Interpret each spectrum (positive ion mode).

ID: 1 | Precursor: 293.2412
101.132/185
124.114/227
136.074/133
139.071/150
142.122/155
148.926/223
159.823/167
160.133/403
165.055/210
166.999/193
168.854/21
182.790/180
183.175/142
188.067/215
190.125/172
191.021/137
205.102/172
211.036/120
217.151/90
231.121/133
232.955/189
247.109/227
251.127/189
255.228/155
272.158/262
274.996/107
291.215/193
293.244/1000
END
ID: Tentative composition C14H33N2O4+. A better scan would help confirm this. Some main peaks are unassigned, so the spectrum may be mixed. It comes off at 1.5 min.

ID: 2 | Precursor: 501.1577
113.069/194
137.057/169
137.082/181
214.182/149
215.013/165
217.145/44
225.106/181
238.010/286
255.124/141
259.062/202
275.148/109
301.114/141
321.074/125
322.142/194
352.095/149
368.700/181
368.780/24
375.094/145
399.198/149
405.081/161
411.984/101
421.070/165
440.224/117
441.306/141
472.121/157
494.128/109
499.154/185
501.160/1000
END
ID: Tentatively Kelampayoside A, COc1cc(OC2OC(COC3OCC(O)(CO)C3O)C(O)C(O)C2O)cc(OC)c1OC or a related isomer (C20H30O13, [M+Na]+). This ion alone may not settle the call. (p = 0.62). It comes off at 2.0 min.
Assigned peaks: 137.057 C6H10NaO2+; 137.082 C5H13O4+; 217.145 C11H21O4+; 255.124 C13H19O5+; 259.062 C14H11O5+; 301.114 C10H21O10+; 375.094 C15H19O11+

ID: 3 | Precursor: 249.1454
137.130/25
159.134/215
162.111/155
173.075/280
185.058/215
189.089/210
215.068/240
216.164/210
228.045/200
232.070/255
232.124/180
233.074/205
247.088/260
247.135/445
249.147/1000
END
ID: Tentative composition C13H22NaO3+. This ion alone may not settle the call. Some main peaks are unassigned, so the spectrum may be mixed. It comes off at 3.5 min.

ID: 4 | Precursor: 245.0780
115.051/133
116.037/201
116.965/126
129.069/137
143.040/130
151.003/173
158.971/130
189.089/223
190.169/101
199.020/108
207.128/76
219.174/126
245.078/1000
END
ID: Tentative composition C12H14NaO4+. This ion alone may not settle the call. It comes off at 4.8 min.

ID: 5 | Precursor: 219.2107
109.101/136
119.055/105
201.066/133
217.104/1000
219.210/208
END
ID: The ion is C16H27+. This ion alone may not settle the call. Some main peaks are unassigned, so the spectrum may be mixed. It comes off at 7.3 min.

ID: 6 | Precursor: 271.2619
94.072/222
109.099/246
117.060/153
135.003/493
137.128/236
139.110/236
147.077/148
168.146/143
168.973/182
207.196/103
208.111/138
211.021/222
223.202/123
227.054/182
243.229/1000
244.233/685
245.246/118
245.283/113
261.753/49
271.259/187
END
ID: Tentative composition C17H35O2+. A better scan would help confirm this. Some main peaks are unassigned, so the spectrum may be mixed. It comes off at 8.7 min.

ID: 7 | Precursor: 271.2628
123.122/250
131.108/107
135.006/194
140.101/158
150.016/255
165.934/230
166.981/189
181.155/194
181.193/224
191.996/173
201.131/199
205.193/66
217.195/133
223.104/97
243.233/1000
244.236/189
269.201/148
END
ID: Tentative composition C17H35O2+. A better scan would help confirm this. Some main peaks are unassigned, so the spectrum may be mixed. It comes off at 8.8 min.

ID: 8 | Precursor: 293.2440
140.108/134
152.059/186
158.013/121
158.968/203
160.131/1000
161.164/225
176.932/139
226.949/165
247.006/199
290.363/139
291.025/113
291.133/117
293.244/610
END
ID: The ion is C14H33N2O4+. Some main peaks are unassigned, so the spectrum may be mixed. It comes off at 9.0 min.

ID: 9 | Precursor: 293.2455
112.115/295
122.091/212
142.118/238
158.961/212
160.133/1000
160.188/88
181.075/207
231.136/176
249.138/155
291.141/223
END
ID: Tentatively Edetol, CC(O)CN(CCN(CC(C)O)CC(C)O)CC(C)O (C14H32N2O4, [M+H]+). Some main peaks are unassigned, so the spectrum may be mixed. It comes off at 10.1 min.

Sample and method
Sample origin: Homo sapiens
Acquired on: maXis
Preparation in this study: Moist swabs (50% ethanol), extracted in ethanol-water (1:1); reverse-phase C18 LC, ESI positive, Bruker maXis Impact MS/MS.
Material: skin swab
Clinical group: healthy
Extract: ethanol-water (1:1)
Method: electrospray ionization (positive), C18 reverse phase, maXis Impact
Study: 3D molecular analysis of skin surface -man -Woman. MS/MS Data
